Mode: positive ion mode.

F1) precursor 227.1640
55.019 <0.05> C3H3O+;
55.055 <0.09> C4H7+;
67.055 <0.08> C5H7+;
69.070 <0.13> C5H9+;
71.050 <0.13> C4H7O+;
73.029 <0.11> C3H5O2+;
79.055 <0.11> C6H7+;
81.070 <0.18> C6H9+;
83.049 <0.07> C5H7O+;
91.055 <0.15> C7H7+;
93.070 <0.26> C7H9+;
95.049 <1.00> C6H7O+;
95.086 <0.08> C7H11+;
97.065 <0.29> C6H9O+;
99.044 <0.15> C5H7O2+;
105.070 <0.19> C8H9+;
107.086 <0.11> C8H11+;
109.065 <0.26> C7H9O+;
111.080 <0.05> C7H11O+;
115.076 <0.24> C6H11O2+;
117.070 <0.07> C9H9+;
119.086 <0.19> C9H11+;
121.065 <0.06> C8H9O+;
121.101 <0.14> C9H13+;
131.086 <0.06> C10H11+ (loss of C3H12O3);
133.101 <0.17> C10H13+ (loss of C3H10O3);
140.047 <0.22>;
145.101 <0.17> C11H13+ (loss of C2H10O3);
153.091 <0.12> C9H13O2+ (loss of C4H10O);
155.070 <0.14> C8H11O3+ (loss of C5H12);
163.111 <0.08> C11H15O+ (loss of C2H8O2);
173.133 <0.07> C13H17+ (loss of 3 H2O);
181.049 <0.42>;
191.143 <0.05> C13H19O+ (loss of 2 H2O);
209.081 <0.06>;
227.164 <0.05> C13H23O3+ (precursor)
Ion C13H23O3+, likely [M+H]+ of C13H22O3; structure open. Estimated probability 0.88. CE 27.5.

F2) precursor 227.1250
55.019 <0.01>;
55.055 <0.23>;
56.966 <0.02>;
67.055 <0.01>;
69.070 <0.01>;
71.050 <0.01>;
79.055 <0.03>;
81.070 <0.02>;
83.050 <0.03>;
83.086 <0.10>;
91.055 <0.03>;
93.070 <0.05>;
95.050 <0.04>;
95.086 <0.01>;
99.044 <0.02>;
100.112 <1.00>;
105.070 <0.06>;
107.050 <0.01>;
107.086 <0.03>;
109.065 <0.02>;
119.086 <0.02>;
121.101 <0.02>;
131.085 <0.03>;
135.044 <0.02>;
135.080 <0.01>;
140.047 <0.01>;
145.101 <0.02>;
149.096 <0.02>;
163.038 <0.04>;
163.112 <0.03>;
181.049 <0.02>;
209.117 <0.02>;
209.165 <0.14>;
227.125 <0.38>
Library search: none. Formula: undetermined. Fragments with one fitting formula: 83.086 C6H11+. CE 27.5.

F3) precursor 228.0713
55.019 <0.07> C3H3O+;
55.055 <0.11> C4H7+;
56.966 <0.17>;
57.034 <0.30> C3H5O+;
59.050 <0.10> C3H7O+;
61.029 <0.24> C2H5O2+;
67.055 <0.07> C5H7+;
69.034 <1.00> C4H5O+;
70.066 <0.07> C4H8N+;
71.013 <0.41> C3H3O2+;
71.050 <0.10> C4H7O+;
73.029 <0.41> C3H5O2+;
75.045 <0.07> C3H7O2+;
81.034 <0.11> C5H5O+;
83.013 <0.06> C4H3O2+;
83.050 <0.09> C5H7O+;
85.029 <0.89> C4H5O2+;
87.045 <0.52> C4H7O2+;
95.050 <0.06>;
97.029 <0.86> C5H5O2+;
99.045 <0.19> C5H7O2+;
101.024 <0.24> C4H5O3+;
101.060 <0.08> C5H9O2+;
111.044 <0.25>;
115.040 <0.23> C5H7O3+;
125.024 <0.07>;
127.040 <0.08>;
129.018 <0.08> C5H5O4+ (loss of CH9NO4);
129.055 <0.35>;
133.049 <0.17> C5H9O4+ (loss of CH5NO4);
135.064 <0.07>;
147.065 <0.37>;
153.075 <0.09>;
157.050 <0.27>;
175.060 <0.18>;
193.071 <0.37>
Ion formula probably C6H14NO8+. Estimated probability 0.59. CE 27.5.

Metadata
Source given for the study: Illicium henryi
Mass spectrometer: Q Exactive
Data set: Reference metabolome of Illicium henryi, several tissues, redundant spectra removed
